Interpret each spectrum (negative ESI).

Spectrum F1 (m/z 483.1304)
> 50 % | 173.046 [C7H9O5-]
20–50 % | 93.035 [C6H5O-] 337.093 [C16H17O8-]
5–20 % | 61.988 119.050 [C8H7O-] 137.025 [C7H5O3-] 163.040 [C9H7O3-] 338.097 447.094
≤ 5 % | 59.014 67.019 71.014 78.959 111.045 [C6H7O2-] 152.996 155.035 [C7H7O4-] 174.049 191.056
ID: Tentatively 3,5-di-O-p-coumaroylquinic acid, O=C(C=Cc1ccc(O)cc1)OC1CC(O)(C(=O)O)CC(OC(=O)C=Cc2ccc(O)cc2)C1O or a related isomer (C25H24O10, [M-H]-). Likely class: Organooxygen compounds. Collision energy 27.5.
Chance of each structure for C25H24O10 [M-H]-: 4,5-di-O-p-coumaroylquinic acid, O=C(C=Cc1ccc(O)cc1)OC1CC(O)(C(=O)O)CC(O)C1OC(=O)C=Cc1ccc(O)cc1 (10%); 3,5-di-O-p-coumaroylquinic acid, O=C(C=Cc1ccc(O)cc1)OC1CC(O)(C(=O)O)CC(OC(=O)C=Cc2ccc(O)cc2)C1O (3%); none of these (87%)

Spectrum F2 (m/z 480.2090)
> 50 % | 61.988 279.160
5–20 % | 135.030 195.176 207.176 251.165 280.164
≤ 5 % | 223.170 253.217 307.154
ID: Ranked ion formulas (unconfirmed): C20H34NO12- (score 0.83, explains 90%). Assuming C20H34NO12-: fragment formulas: 307.154 C17H23O5-, 279.160 C16H23O4-, 253.217 C16H29O2-, 251.165 C15H23O3-, 207.176 C14H23O-, 195.176 C13H23O-, 135.030 C4H7O5-. Collision energy 27.5.

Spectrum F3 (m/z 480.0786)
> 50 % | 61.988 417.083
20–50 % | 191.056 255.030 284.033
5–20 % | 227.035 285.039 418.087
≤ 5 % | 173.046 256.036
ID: No confident match or formula. Collision energy 27.5.

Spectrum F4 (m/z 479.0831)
> 50 % | 479.083 [C21H19O13- (precursor)]
20–50 % | 271.025 299.020
5–20 % | 151.004 152.012 [C7H4O4-•] 178.999 191.056 [C7H11O6-] 227.035 [C13H7O4-] 241.014 242.022 243.029 [C13H7O5-] 270.017 272.032 [C14H8O6-•] 298.012 300.024 316.022 [C15H8O8-•] 317.030 [C15H9O8-] 435.093 [C20H19O11- loss of CO2] 461.072 [C21H17O12- loss of H2O]
≤ 5 % | 61.988 107.014 108.022 109.030 [C6H5O2-] 124.017 125.025 [C6H5O3-] 161.025 [C9H5O3-] 164.012 199.040 [C12H7O3-] 214.028 215.035 [C12H7O4-] 216.043 244.038 245.009 255.030 273.038 287.018
ID: [M-H]- of C21H20O13; probably Myricetin-3-O-galactoside, O=c1c(OC2OC(CO)C(O)C(O)C2O)c(-c2cc(O)c(O)c(O)c2)oc2cc(O)cc(O)c12 or a near isomer. Likely class: Flavonoids. Collision energy 27.5.

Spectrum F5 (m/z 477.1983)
> 50 % | 59.014 [C2H3O2-] 88.988 [C2HO4-] 166.064 [C9H10O3-•] 181.087 [C10H13O3-]
20–50 % | 89.025 [C3H5O3-]
5–20 % | 60.993 [CHO3-] 61.988 71.014 [C3H3O2-] 73.030 [C3H5O2-] 85.030 [C4H5O2-] 93.035 [C6H5O-] 101.025 [C4H5O3-] 113.025 [C5H5O3-] 121.030 [C7H5O2-] 161.046 [C6H9O5-] 173.046 [C7H9O5-] 182.091 191.057 [C7H11O6-] 235.082 [C9H15O7-] 343.140 [C16H23O8-] 417.168
≤ 5 % | 83.014 119.035 133.051 167.067 185.061 [C12H9O2-] 417.217
ID: Ion C21H33O12-, likely [M+CH3COO]- of C19H30O10; structure open. Collision energy 27.5.
Chance of each structure for C19H30O10 [M+CH3COO]-: COc1cc(CCCO)ccc1OC(CO)COC1OC(CO)C(O)C(O)C1O (53%); none of these (47%)

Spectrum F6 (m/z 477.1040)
> 50 % | 315.051 [C16H11O7-]
20–50 % | 300.028 [C15H8O7-•] 477.104 [C22H21O12- (precursor)]
5–20 % | 136.988 299.020 314.043 316.054
≤ 5 % | 271.025 301.031
ID: Tentatively Neochilenin, COc1c(-c2ccc(OC3OC(CO)C(O)C(O)C3O)c(O)c2)oc2cc(O)cc(O)c2c1=O or a related isomer (C22H22O12, [M-H]-). Likely class: Flavonoids. Collision energy 27.5.

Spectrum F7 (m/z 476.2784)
> 50 % | 78.959 [O3P-] 476.278 [C23H43NO7P- (precursor)]
5–20 % | 96.970 [H2O4P-] 152.996 [C3H6O5P-] 171.007 [C3H8O6P-] 279.233 [C18H31O2-]
ID: [M-H]- of C23H44NO7P; probably GP-NAE 18:2, CCCCCC=CCC=CCCCCCCCC(=O)NCCOP(=O)(O)OCC(O)CO or a near isomer. Likely class: Glycerophospholipids. Collision energy 27.5.
Chance of each structure for C23H44NO7P [M-H]-: GP-NAE 18:2, CCCCCC=CCC=CCCCCCCCC(=O)NCCOP(=O)(O)OCC(O)CO (78%); none of these (22%)

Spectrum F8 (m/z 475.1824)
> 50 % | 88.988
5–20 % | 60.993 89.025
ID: Ranked ion formulas (unconfirmed): C21H31O12- (score 0.82, explains 95%); C22H27N4O8- (score 0.17, explains 95%). Assuming C21H31O12-: assigned ions: 89.025 C3H5O3-, 88.988 C2HO4-, 60.993 CHO3-. Collision energy 27.5.

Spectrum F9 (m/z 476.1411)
> 50 % | 61.988
20–50 % | 57.035 [C3H5O-] 59.014 [C2H3O2-] 99.045 [C5H7O2-]
5–20 % | 101.025 [C4H5O3-] 125.025 [C6H5O3-] 269.103 [C13H17O6-] 413.145
≤ 5 % | 71.014 311.114 [C15H19O7-]
ID: Best ion formula, uncertain: C19H26NO13-. Collision energy 27.5.

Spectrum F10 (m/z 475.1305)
> 50 % | 133.015 [C4H5O5-]
20–50 % | 115.004 [C4H3O4-]
5–20 % | 71.014 [C3H3O2-]
ID: Best ion formula, uncertain: C16H27O16-. Collision energy 27.5.

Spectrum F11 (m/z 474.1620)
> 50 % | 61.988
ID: Ranked ion formulas (unconfirmed): C20H28NO12- (score 0.78, explains 100%); C21H32NO7S2- (score 0.14, explains 100%). Collision energy 27.5.

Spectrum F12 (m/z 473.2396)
> 50 % | 59.014 [C2H3O2-] 251.165 [C15H23O3-]
5–20 % | 99.046 [C5H7O2-] 252.169
≤ 5 % | 61.988
ID: Best ion formula, uncertain: C23H37O10-. Collision energy 27.5.

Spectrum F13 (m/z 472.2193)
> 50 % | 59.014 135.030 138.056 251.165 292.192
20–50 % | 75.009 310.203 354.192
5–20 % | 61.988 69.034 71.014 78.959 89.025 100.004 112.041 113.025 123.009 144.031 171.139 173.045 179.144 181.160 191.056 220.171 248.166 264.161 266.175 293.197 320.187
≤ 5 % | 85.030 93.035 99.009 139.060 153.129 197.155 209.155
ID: Ranked ion formulas (unconfirmed): C22H34NO10- (score 0.62, explains 100%); C23H38NO5S2- (score 0.21, explains 97%). Assuming C22H34NO10-: assigned ions: 354.192 C18H28NO6-, 320.187 C18H26NO4-, 310.203 C17H28NO4-, 292.192 C17H26NO3-, 266.175 C15H24NO3-, 264.161 C15H22NO3-, 251.165 C15H23O3-, 248.166 C15H22NO2-, 220.171 C14H22NO-, 209.155 C13H21O2-, 197.155 C12H21O2-, 191.056 C7H11O6-, 181.160 C12H21O-, 179.144 C12H19O-, 173.045 C7H9O5-, 171.139 C10H19O2-, 153.129 C10H17O-, 144.031 C5H6NO4-, 138.056 C7H8NO2-, 135.030 C4H7O5-, 113.025 C5H5O3-, 112.041 C5H6NO2-, 100.004 C3H2NO3-, 99.009 C4H3O3-, 93.035 C6H5O-, 89.025 C3H5O3-, 85.030 C4H5O2-, 75.009 C2H3O3-, 71.014 C3H3O2-, 69.034 C4H5O-, 59.014 C2H3O2-. Collision energy 27.5.

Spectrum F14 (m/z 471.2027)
> 50 % | 471.203 [C26H31O8- (precursor)]
20–50 % | 125.025 [C6H5O3-] 333.171 [C19H25O5-]
5–20 % | 57.035 [C3H5O-] 83.014 [C4H3O2-] 109.030 [C6H5O2-] 122.038 [C7H6O2-•] 123.045 [C7H7O2-] 125.097 [C8H13O-] 137.025 [C7H5O3-] 151.041 [C8H7O3-] 167.035 [C8H7O4-] 263.165 [C16H23O3-] 291.160 [C17H23O4-] 305.176 [C18H25O4-] 427.211
≤ 5 % | 81.035 [C5H5O-] 93.035 [C6H5O-] 95.050 [C6H7O-] 97.030 [C5H5O2-] 108.022 [C6H4O2-•] 121.030 [C7H5O2-] 139.040 [C7H7O3-] 150.033 [C8H6O3-•] 163.040 [C9H7O3-] 164.012 165.019 [C8H5O4-] 179.035 [C9H7O4-] 187.098 [C9H15O4-] 221.191 [C15H25O-] 277.181 [C17H25O3-] 287.165 [C18H23O3-] 303.160 [C18H23O4-] 334.175 345.169 387.181 [C22H27O6- loss of C4H4O2]
ID: Best ion formula, uncertain: C26H31O8-. Collision energy 27.5.

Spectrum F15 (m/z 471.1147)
> 50 % | 191.056 [C7H11O6-]
20–50 % | 135.046 [C8H7O2-] 173.046 [C7H9O5-] 179.035 [C9H7O4-] 353.088 [C16H17O9-]
5–20 % | 85.030 [C4H5O2-] 93.035 [C6H5O-] 99.926 115.921 116.929 220.955 391.013
≤ 5 % | 59.014 71.014 136.049 192.060 217.968 218.976 219.947 341.109 354.093
ID: Best ion formula, uncertain: C20H23O13-. Collision energy 27.5.

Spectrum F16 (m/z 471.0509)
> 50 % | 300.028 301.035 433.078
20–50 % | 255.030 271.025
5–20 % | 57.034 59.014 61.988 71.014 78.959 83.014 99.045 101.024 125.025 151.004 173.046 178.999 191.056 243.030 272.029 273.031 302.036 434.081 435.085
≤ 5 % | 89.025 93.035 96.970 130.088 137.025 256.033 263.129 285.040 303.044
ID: Fragments with one fitting formula: 173.046 C7H9O5-, 125.025 C6H5O3-, 101.024 C4H5O3-, 99.045 C5H7O2-, 83.014 C4H3O2-, 71.014 C3H3O2-, 59.014 C2H3O2-, 57.034 C3H5O-. Collision energy 27.5.

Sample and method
Organism listed for the study: Houttuynia cordata
MS platform: Q Exactive
Title: Reference metabolome of Houttuynia cordata, several tissues, redundant spectra removed
